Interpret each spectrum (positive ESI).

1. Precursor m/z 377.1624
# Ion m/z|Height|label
119.0872|684|C9H11+
133.1027|698|
157.1029|619|C12H13+
257.1199|672|C16H17O3+
271.1358|630|C17H19O3+
299.1672|863|C19H23O3+ loss of CH2O4
317.1427|621|C18H21O5+ loss of C2H4O2
327.1614|619|
359.1892|904|
377.1624|999|precursor
The ion is C20H25O7+. This scan alone may not settle the call. Confidence 0.93. It comes off at 512 s.

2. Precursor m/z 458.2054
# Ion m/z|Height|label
83.0508|717|C5H7O+
95.0508|735|C6H7O+
107.0872|764|C8H11+
109.0665|822|C7H9O+
173.0977|699|C12H13O+
331.1211|726|C18H19O6+
345.1366|708|C19H21O6+
363.1477|889|C19H23O7+ loss of C2H9NO3
391.1410|774|
423.1679|999|C21H27O9+ loss of H2O + NH3
Tentative composition C21H32NO10+. Confidence 0.81. It comes off at 407 s.
Ranked candidates for C21H28O10 [M+NH4]+: 4% CC(=O)OCC12CC(OC(C)=O)C(C)=CC1OC1(O)C(O)C(OC(C)=O)C2(C)C12CO2; 4% CC(=O)OCC12C(C=C(C)C(O)C1O)OC1C(OC(C)=O)C(OC(C)=O)C2(C)C12CO2; 3% CC(=O)OCC12C(C=C(C)C(OC(C)=O)C1O)OC1C(O)C(OC(C)=O)C2(C)C12CO2; 89% not listed

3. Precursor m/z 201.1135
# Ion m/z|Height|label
81.0715|153|C6H9+
95.0871|287|C7H11+
123.0819|999|
141.0925|200|C8H13O2+ loss of C2H4O2
151.0770|408|C9H11O2+ loss of CH6O2
155.1083|139|C9H15O2+ loss of CH2O2
169.0876|122|C9H13O3+ loss of CH4O
170.0982|178|
171.1059|327|
183.1036|313|C10H15O3+ loss of H2O
Likely formula C10H16O4 ([M+H]+, ion C10H17O4+). Confidence 0.88. It comes off at 443 s.
Ranked candidates for C10H16O4 [M+H]+: 13% COC(=O)C1C(CC=O)CC(O)C1C; 5% COC(=O)C1CC2CCC1C(O)C2O; 4% 2-(4-methoxycarbonylcyclohexyl)acetic acid, COC(=O)C1CCC(CC(=O)O)CC1; 3% methyl 5-(5-oxooxolan-2-yl)pentanoate, COC(=O)CCCCC1CCC(=O)O1; 75% not listed

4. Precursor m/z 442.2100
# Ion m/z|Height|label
95.0872|886|C7H11+
107.0873|895|C8H11+
109.0664|987|C7H9O+
119.0871|864|C9H11+
123.0820|966|
287.1322|965|
347.1538|994|C19H23O6+ loss of C2H9NO3
375.1456|856|
393.1566|999|
407.1698|903|
Tentative composition C21H32NO9+. Confidence 0.75. It comes off at 482 s.

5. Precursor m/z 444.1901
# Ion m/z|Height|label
59.0508|999|C3H7O+
83.0509|470|C5H7O+
95.0508|481|C6H7O+
107.0871|497|C8H11+
109.0665|541|C7H9O+
119.0871|556|C9H11+
349.1328|547|C18H21O7+ loss of C2H9NO3
377.1212|457|
395.1336|485|
409.1446|461|
Tentative composition C20H30NO10+. Confidence 0.54. It comes off at 414 s.
Ranked candidates for C20H26O10 [M+NH4]+: 19% spicigeroide, CC(=O)OC(C)C(OC(C)=O)C(OC(C)=O)C(C=CC1CC=CC(=O)O1)OC(C)=O; 81% not listed

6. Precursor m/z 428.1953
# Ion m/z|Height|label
83.0507|535|C5H7O+
89.0613|663|C4H9O2+
95.0509|618|C6H7O+
109.0663|542|C7H9O+
287.1320|564|C17H19O4+
347.1538|543|C19H23O6+ loss of CH7NO3
365.1227|534|
375.1490|659|C20H23O7+ loss of 2 H2O + NH3
393.1641|999|
428.1951|615|precursor
Tentative composition C20H30NO9+. Another ion of the same compound would help confirm this. Confidence 0.82. It comes off at 308 s.

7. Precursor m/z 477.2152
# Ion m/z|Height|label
93.0716|957|C7H9+
95.0508|787|C6H7O+
95.0871|745|C7H11+
105.0715|741|C8H9+
107.0871|768|C8H11+
109.0664|999|C7H9O+
119.0873|820|C9H11+
123.0821|791|
133.1026|757|
135.0820|824|
Likely formula C25H32O9 ([M+H]+, ion C25H33O9+). Confidence 0.87. It comes off at 422 s.

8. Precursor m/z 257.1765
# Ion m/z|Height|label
81.0715|332|C6H9+
95.0871|342|C7H11+
119.0871|556|C9H11+
133.1027|395|
147.1184|999|C11H15+
157.1029|321|C12H13+
175.1138|584|C12H15O+ loss of C2H10O3
175.1500|532|C13H19+ loss of CH6O4
193.1244|844|C12H17O2+ loss of C2H8O2
257.1772|694|precursor
Likely formula C14H24O4 ([M+H]+, ion C14H25O4+). Confidence 0.80. It comes off at 549 s.

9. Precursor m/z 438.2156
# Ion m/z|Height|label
83.0508|829|C5H7O+
95.0508|816|C6H7O+
107.0870|895|C8H11+
109.0665|997|C7H9O+
119.0871|865|C9H11+
121.0664|898|C8H9O+
215.1093|882|C14H15O2+
227.1096|808|C15H15O2+
343.1589|899|C20H23O5+ loss of C2H9NO3
403.1826|999|
Tentative composition C22H32NO8+. Confidence 0.57. It comes off at 411 s.
Ranked candidates for C22H28O8 [M+NH4]+: 29% Eupatocunoxin, C=C1C(=O)OC2C=C(C)C(OC(C)=O)CC=C(C)C(OC(=O)C3(C)OC3C)C(O)C12; 71% not listed

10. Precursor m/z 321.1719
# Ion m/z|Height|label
69.0715|661|C5H9+
91.0558|737|C7H7+
101.0613|415|C5H9O2+
201.0927|406|C13H13O2+
215.1092|434|C14H15O2+
243.1407|502|C16H19O2+ loss of C2H6O3
261.1515|439|C16H21O3+ loss of C2H4O2
275.1670|474|C17H23O3+ loss of CH2O2
303.1622|750|C18H23O4+ loss of H2O
321.1735|999|precursor
Likely formula C18H24O5 ([M+H]+, ion C18H25O5+). Confidence 0.88. It comes off at 464 s.

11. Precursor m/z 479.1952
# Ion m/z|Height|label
83.0508|752|C5H7O+
93.0715|690|C7H9+
95.0507|761|C6H7O+
95.0872|717|C7H11+
107.0872|872|C8H11+
109.0665|839|C7H9O+
119.0871|739|C9H11+
123.0820|661|
135.0822|651|
479.1960|999|precursor
Likely formula C24H30O10 ([M+H]+, ion C24H31O10+). Confidence 0.90. It comes off at 434 s.

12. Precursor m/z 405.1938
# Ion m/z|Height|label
81.0715|737|C6H9+
95.0872|701|C7H11+
107.0871|778|C8H11+
109.0664|705|C7H9O+
119.0871|713|C9H11+
123.0819|614|
137.0612|999|C8H9O2+
212.1204|917|
327.1617|724|C20H23O4+ loss of C2H6O3
405.1928|994|precursor
Likely formula C22H28O7 ([M+H]+, ion C22H29O7+). Confidence 0.83. It comes off at 576 s.

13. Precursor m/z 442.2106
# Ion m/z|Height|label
59.0508|999|C3H7O+
83.0508|346|C5H7O+
95.0508|331|C6H7O+
109.0665|400|C7H9O+
123.0820|347|
287.1310|383|
347.1524|465|C19H23O6+ loss of C2H9NO3
375.1478|367|C20H23O7+ loss of CH9NO2
393.1606|354|C20H25O8+ loss of CH7NO
407.1738|486|C21H27O8+ loss of H2O + NH3
Tentative composition C21H32NO9+. Confidence 0.80. It comes off at 443 s.

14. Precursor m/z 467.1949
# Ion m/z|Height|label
81.0716|863|C6H9+
83.0508|641|C5H7O+
93.0715|676|C7H9+
107.0871|698|C8H11+
109.0664|999|C7H9O+
123.0822|634|
159.0823|823|C11H11O+
311.1311|672|
371.1513|723|C21H23O6+ loss of C2H8O4
449.1818|652|
Likely formula C23H30O10 ([M+H]+, ion C23H31O10+). Confidence 0.86. It comes off at 430 s.

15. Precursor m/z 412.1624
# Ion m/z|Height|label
109.0664|829|C7H9O+
201.0931|941|C13H13O2+
231.1041|872|C14H15O3+
243.1046|939|C15H15O3+
349.1332|875|C18H21O7+ loss of CH5NO2
377.1267|905|C19H21O8+ loss of H2O + NH3
377.1655|999|
380.1353|806|
394.1505|910|
395.1391|873|C19H23O9+ loss of NH3
Likely formula C19H22O9 ([M+NH4]+, ion C19H26NO9+). Confidence 0.84. It comes off at 325 s.

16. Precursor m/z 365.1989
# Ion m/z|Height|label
107.0871|766|C8H11+
217.1245|763|C14H17O2+
227.1095|913|
245.1198|826|C15H17O3+
259.1360|772|C16H19O3+
287.1309|999|C17H19O4+ loss of C3H10O2
287.1671|869|C18H23O3+ loss of C2H6O3
333.1377|760|
347.1893|967|C20H27O5+ loss of H2O
365.2010|837|precursor
Likely formula C20H28O6 ([M+H]+, ion C20H29O6+). Confidence 0.82. It comes off at 507 s.

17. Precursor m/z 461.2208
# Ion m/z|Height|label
81.0716|777|C6H9+
83.0508|729|C5H7O+
95.0508|714|C6H7O+
95.0873|836|C7H11+
107.0872|999|C8H11+
109.0665|864|C7H9O+
119.0871|912|C9H11+
133.1027|793|
135.0820|787|
161.0979|761|C11H13O+
Tentative composition C25H33O8+. Confidence 0.84. It comes off at 506 s.

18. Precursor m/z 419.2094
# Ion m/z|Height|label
81.0715|482|C6H9+
93.0715|495|C7H9+
107.0871|628|C8H11+
109.0664|494|C7H9O+
133.1028|494|
135.0820|516|
173.1345|521|C13H17+
288.2929|999|
341.1416|461|C20H21O5+ loss of C3H10O2
419.2156|511|precursor
The ion is C23H31O7+. Confidence 0.98. It comes off at 440 s.

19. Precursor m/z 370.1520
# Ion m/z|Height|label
173.0979|672|C12H13O+
189.0930|686|C12H13O2+
289.1465|662|
307.1214|738|C16H19O6+ loss of CH5NO2
325.2519|999|
335.1157|703|C17H19O7+ loss of H2O + NH3
335.1526|858|
338.1274|760|C16H20NO7+ loss of CH4O
353.1259|704|C17H21O8+ loss of NH3
353.1634|699|
Tentative composition C17H24NO8+. Confidence 0.81. It comes off at 331 s.

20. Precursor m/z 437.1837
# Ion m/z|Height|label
83.0507|764|C5H7O+
107.0872|886|C8H11+
109.0664|999|C7H9O+
119.0870|806|C9H11+
173.0979|776|C12H13O+
299.1329|898|
313.1479|840|C19H21O4+
341.1432|873|C20H21O5+ loss of C2H8O4
359.1551|877|
419.1740|927|C22H27O8+ loss of H2O
Likely formula C22H28O9 ([M+H]+, ion C22H29O9+). Confidence 0.83. It comes off at 394 s.

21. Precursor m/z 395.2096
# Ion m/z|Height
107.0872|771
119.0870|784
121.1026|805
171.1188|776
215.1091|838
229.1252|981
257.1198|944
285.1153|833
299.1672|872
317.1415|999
Probably not a sample metabolite as such: calcium adduct ion, CaC18H33N3O4+. Confidence 0.60. It comes off at 513 s.

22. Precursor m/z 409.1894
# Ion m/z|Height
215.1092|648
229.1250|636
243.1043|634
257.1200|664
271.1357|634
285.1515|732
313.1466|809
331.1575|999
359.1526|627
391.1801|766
Probably not a sample metabolite as such: calcium adduct ion, CaC17H36NO5Cl+. Confidence 0.63. It comes off at 450 s.

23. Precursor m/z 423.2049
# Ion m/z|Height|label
93.0715|999|C7H9+
95.0873|863|C7H11+
107.0871|940|C8H11+
109.0664|839|C7H9O+
119.0872|923|C9H11+
123.0820|887|
173.0979|865|C12H13O+
313.1475|946|C19H21O4+
327.1635|889|C20H23O4+ loss of C2H8O4
345.1739|987|C20H25O5+ loss of C2H6O3
Likely formula C22H30O8 ([M+H]+, ion C22H31O8+). Confidence 0.86. It comes off at 521 s.

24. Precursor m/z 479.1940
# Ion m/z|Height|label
83.0508|934|C5H7O+
93.0716|728|C7H9+
95.0508|919|C6H7O+
97.0665|742|C6H9O+
109.0664|951|C7H9O+
111.0457|837|C6H7O2+
121.0667|733|C8H9O+
123.0821|783|
461.1943|834|
479.1992|999|precursor
Likely formula C24H30O10 ([M+H]+, ion C24H31O10+). Confidence 0.90. It comes off at 350 s.

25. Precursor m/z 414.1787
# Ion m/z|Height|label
109.0664|355|C7H9O+
117.0563|999|C5H9O3+
173.0978|353|C12H13O+
175.0772|348|C11H11O2+
204.1767|480|C14H22N+
259.0991|397|
319.1212|476|C17H19O6+ loss of C2H9NO3
379.1416|569|C19H23O8+ loss of H2O + NH3
379.1803|347|
397.1491|439|
Tentative composition C19H28NO9+. Confidence 0.86. It comes off at 373 s.

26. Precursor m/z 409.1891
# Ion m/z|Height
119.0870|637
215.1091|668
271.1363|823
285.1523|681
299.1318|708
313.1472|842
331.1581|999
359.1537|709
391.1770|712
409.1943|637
Probably not a sample metabolite as such: calcium adduct ion, CaC17H36NO5Cl+. Confidence 0.64. It comes off at 470 s.

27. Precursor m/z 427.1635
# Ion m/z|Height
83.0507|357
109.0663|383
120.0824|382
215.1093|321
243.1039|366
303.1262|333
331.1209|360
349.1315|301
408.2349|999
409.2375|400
Fragments with one fitting formula: 120.0824 C8H10N+, 109.0663 C7H9O+, 83.0507 C5H7O+. No formula scored well. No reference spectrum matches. It comes off at 374 s.

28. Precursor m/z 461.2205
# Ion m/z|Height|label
81.0716|785|C6H9+
93.0715|780|C7H9+
95.0507|723|C6H7O+
95.0871|858|C7H11+
105.0714|739|C8H9+
107.0871|999|C8H11+
109.0665|850|C7H9O+
119.0872|831|C9H11+
123.0821|724|
133.1029|769|
Tentative composition C25H33O8+. Confidence 0.84. It comes off at 483 s.

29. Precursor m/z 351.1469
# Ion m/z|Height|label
107.0872|543|C8H11+
119.0873|522|C9H11+
203.1089|628|C13H15O2+
231.1042|684|C14H15O3+
245.1197|559|C15H17O3+
273.1152|648|C16H17O4+ loss of C2H6O3
273.1512|813|C17H21O3+ loss of CH2O4
291.1265|553|C16H19O5+ loss of C2H4O2
333.1735|999|
351.1468|629|precursor
Tentative composition C18H23O7+. Confidence 0.75. It comes off at 486 s.

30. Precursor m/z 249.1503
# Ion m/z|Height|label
97.0664|322|C6H9O+
119.0872|270|C9H11+
161.0979|357|C11H13O+ loss of C4H8O2
189.0930|469|C12H13O2+ loss of C3H8O
189.1292|391|C13H17O+ loss of C2H4O2
190.1241|520|
207.1401|316|C13H19O2+ loss of C2H2O
218.0831|365|
231.1401|320|C15H19O2+ loss of H2O
249.1507|999|precursor
Likely formula C15H20O3 ([M+H]+, ion C15H21O3+). Confidence 0.91. It comes off at 482 s.

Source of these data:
Listed for the study as a whole: Synechococcus, environmental samples
MS platform: Q Exactive
Method: Pos mode, MS2
Material: marine DOM
Study: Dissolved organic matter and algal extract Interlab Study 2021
